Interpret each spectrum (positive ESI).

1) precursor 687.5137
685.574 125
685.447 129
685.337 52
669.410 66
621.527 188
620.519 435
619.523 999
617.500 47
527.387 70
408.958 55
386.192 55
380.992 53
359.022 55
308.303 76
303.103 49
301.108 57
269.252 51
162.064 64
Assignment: Reads as inorganic or metal-containing ion. A better scan would help confirm this. Confidence 0.77. Retention 12.0 min.

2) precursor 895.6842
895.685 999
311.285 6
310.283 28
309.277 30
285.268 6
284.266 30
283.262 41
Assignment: Best ion formula, uncertain: C50H96NaO11+. This ion alone may not settle the call. Confidence 0.69. Retention 11.2 min.
Peaks: 283.262 C18H35O2+; 895.685 C50H96NaO11+ (precursor)

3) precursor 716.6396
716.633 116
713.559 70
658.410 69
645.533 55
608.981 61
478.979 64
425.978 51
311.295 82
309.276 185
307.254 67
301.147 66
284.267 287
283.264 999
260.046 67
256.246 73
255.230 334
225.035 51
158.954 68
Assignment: Best ion formula, uncertain: C42H86NO7+. Confidence 0.59. Retention 11.6 min.
Peaks: 255.230 C16H31O2+; 283.264 C18H35O2+; 309.276 C20H37O2+; 311.295 C20H39O2+; 716.633 C42H86NO7+ (precursor)

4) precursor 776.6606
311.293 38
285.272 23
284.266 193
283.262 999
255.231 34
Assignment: Best ion formula, uncertain: C44H90NO9+. Confidence 0.66. Retention 11.3 min.
Peaks: 283.262 C18H35O2+
Candidates for C44H86O9 [M+NH4]+, with the chance of each: CCCCCCCCCCCCCCCC(=O)OCCOCCOCCOCCOCCOCCOC(=O)CCCCCCCCCCCCCCC (45%); none of these (55%)

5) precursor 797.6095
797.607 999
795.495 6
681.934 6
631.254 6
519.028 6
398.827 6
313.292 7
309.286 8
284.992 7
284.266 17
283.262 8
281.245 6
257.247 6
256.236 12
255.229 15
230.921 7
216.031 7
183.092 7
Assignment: Best ion formula, uncertain: C44H86NaO10+. This ion alone may not settle the call. Retention 10.5 min.

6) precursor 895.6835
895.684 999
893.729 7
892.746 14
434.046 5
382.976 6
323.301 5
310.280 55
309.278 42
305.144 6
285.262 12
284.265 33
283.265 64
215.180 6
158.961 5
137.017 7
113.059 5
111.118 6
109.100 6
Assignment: Best ion formula, uncertain: C50H96NaO11+. This ion alone may not settle the call. Retention 11.2 min.

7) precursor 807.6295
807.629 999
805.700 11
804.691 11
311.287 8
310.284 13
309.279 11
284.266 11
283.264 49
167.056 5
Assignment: Best ion formula, uncertain: C46H88NaO9+. This ion alone may not settle the call. Confidence 0.69. Retention 11.3 min.
Peaks: 283.264 C18H35O2+; 309.279 C20H37O2+; 807.629 C46H88NaO9+ (precursor)

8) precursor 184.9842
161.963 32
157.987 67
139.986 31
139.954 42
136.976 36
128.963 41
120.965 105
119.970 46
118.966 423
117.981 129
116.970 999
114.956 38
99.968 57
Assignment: Reads as inorganic or metal-containing ion. Confidence 0.80. Retention 11.8 min.

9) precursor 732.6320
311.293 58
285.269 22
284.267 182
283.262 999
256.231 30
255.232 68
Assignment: Best ion formula, uncertain: C42H86NO8+. Confidence 0.66. Retention 11.5 min.
Peaks: 255.232 C16H31O2+; 283.262 C18H35O2+; 311.293 C20H39O2+
Candidates for C42H82O8 [M+NH4]+, with the chance of each: CCCCCCCCCCCCCCCC(=O)OCCOCCOCCOCCOCCOC(=O)CCCCCCCCCCCCCCC (30%); CCCCCCCCCCCCCCCCCC(=O)OCCOCCOCCOCCOCCOC(=O)CCCCCCCCCCCCC (in silico) (3%); none of these (67%)

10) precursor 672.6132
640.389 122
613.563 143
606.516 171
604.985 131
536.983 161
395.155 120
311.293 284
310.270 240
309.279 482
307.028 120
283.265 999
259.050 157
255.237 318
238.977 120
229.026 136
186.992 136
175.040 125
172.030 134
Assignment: Best ion formula, uncertain: C40H82NO6+. Retention 11.8 min.

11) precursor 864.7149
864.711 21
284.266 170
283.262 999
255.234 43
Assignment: Best ion formula, uncertain: C55H94NO6+. Retention 11.2 min.
Peaks: 283.262 C18H35O2+; 864.711 C55H94NO6+ (precursor)

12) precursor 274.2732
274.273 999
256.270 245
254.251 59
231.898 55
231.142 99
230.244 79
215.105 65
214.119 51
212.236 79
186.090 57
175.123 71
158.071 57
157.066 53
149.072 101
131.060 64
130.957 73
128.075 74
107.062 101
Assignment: Best ion formula, uncertain: C16H36NO2+. A better scan would help confirm this. Retention 12.3 min.

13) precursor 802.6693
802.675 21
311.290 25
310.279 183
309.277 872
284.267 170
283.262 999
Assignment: Best ion formula, uncertain: C46H92NO9+. A better scan would help confirm this. Confidence 0.66. Retention 11.4 min.
Peaks: 283.262 C18H35O2+; 309.277 C20H37O2+; 802.675 C46H92NO9+ (precursor)
Candidates for C46H88O9 [M+NH4]+, with the chance of each: CCCCCCCCC=CCCCCCCCC(=O)OCCOCCOCCOCCOCCOCCOC(=O)CCCCCCCCCCCCCCC (in silico) (12%); none of these (88%)

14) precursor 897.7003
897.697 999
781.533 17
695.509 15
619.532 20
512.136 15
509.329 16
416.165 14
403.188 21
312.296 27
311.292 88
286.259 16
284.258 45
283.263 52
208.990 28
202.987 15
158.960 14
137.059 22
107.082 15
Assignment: Tentatively CCCCCCCCCCCCCCCCCC(=O)OCCOCCOCCOCCOCCOCCOCCOCCOC(=O)CCCCCCCCCCCCCCC or a related isomer (C50H98O11, [M+Na]+). Class: Glycerolipids. This ion alone may not settle the call. Confidence 0.70. Retention 12.0 min.
Peaks: 137.059 C8H9O2+; 208.990 C3H6NaO9+; 283.263 C18H35O2+; 311.292 C20H39O2+; 509.329 C25H49O10+; 695.509 C38H72NaO9+; 897.697 C50H98NaO11+ (precursor)

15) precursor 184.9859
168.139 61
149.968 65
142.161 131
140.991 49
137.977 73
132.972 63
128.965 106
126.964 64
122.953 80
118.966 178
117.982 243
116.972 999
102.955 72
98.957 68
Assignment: Reads as inorganic or metal-containing ion. Confidence 0.80. Retention 11.9 min.

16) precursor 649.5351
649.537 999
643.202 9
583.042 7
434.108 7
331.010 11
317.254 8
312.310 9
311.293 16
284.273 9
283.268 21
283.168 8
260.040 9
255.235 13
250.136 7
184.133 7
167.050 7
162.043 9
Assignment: Ion formula C38H74NaO6+; adduct and structure open. This ion alone may not settle the call. Retention 11.7 min.

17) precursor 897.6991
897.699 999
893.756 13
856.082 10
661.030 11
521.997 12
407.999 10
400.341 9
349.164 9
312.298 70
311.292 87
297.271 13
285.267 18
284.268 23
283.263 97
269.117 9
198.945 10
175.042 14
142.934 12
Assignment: Ion formula C50H98NaO11+; adduct and structure open. This ion alone may not settle the call. Retention 12.1 min.

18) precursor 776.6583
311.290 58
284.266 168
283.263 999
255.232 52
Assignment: Best ion formula, uncertain: C44H90NO9+. Confidence 0.66. Retention 11.4 min.
Peaks: 255.232 C16H31O2+; 283.263 C18H35O2+
Candidates for C44H86O9 [M+NH4]+, with the chance of each: CCCCCCCCCCCCCCCC(=O)OCCOCCOCCOCCOCCOCCOC(=O)CCCCCCCCCCCCCCC (45%); none of these (55%)

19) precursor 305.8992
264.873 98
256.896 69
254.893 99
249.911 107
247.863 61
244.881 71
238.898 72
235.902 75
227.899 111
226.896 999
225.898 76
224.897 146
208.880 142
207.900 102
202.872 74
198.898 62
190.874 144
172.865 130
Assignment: Reads as inorganic or metal-containing ion. A better scan would help confirm this. Confidence 0.78. Retention 12.5 min.

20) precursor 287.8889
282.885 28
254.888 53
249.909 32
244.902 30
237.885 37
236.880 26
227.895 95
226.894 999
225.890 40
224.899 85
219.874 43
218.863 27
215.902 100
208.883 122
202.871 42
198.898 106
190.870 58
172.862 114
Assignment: Reads as inorganic or metal-containing ion. Confidence 0.80. Retention 12.5 min.

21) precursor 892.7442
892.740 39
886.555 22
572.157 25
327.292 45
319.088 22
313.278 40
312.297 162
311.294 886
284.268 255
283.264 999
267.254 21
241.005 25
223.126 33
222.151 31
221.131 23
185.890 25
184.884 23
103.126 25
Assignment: Likely CCCCCCCCCCCCCCCCCC(=O)OCCOCCOCCOCCOCCOCCOCCOCCOC(=O)CCCCCCCCCCCCCCC or a close isomer (C50H98O11, [M+NH4]+). Class: Glycerolipids. Confidence 0.73. Retention 12.1 min.
Peaks: 283.264 C18H35O2+; 311.294 C20H39O2+; 892.740 C50H102NO11+ (precursor)
Candidates for C50H98O11 [M+NH4]+, with the chance of each: CCCCCCCCCCCCCCCCCC(=O)OCCOCCOCCOCCOCCOCCOCCOCCOC(=O)CCCCCCCCCCCCCCC (73%); none of these (27%)

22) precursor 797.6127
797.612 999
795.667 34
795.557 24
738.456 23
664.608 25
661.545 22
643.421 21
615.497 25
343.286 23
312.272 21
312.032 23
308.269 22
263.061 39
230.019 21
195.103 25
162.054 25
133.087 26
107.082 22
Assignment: Best ion formula, uncertain: C44H86NaO10+. This ion alone may not settle the call. Retention 10.5 min.

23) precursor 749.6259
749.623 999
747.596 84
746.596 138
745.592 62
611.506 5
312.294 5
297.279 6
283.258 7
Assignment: Ion formula C44H86NaO7+; adduct and structure open. This ion alone may not settle the call. Retention 11.8 min.

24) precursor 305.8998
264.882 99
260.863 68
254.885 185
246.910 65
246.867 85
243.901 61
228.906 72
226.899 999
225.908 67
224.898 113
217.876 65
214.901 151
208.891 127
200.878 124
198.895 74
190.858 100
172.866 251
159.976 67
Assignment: Reads as inorganic or metal-containing ion. A better scan would help confirm this. Confidence 0.78. Retention 12.5 min.

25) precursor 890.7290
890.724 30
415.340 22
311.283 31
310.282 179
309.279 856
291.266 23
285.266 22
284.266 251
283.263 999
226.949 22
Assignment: Ion C50H100NO11+, likely [M+NH4]+ of C50H96O11; structure open. Confidence 0.71. Retention 11.2 min.
Peaks: 283.263 C18H35O2+; 309.279 C20H37O2+; 890.724 C50H100NO11+ (precursor)
Candidates for C50H96O11 [M+NH4]+, with the chance of each: CCCCCCCCC=CCCCCCCCC(=O)OCCOCCOCCOCCOCCOCCOCCOCCOC(=O)CCCCCCCCCCCCCCC (in silico) (20%); none of these (80%)

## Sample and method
Sample origin: Actinomycetes
Study: T ISH SEVEN STRAIN MODELLING
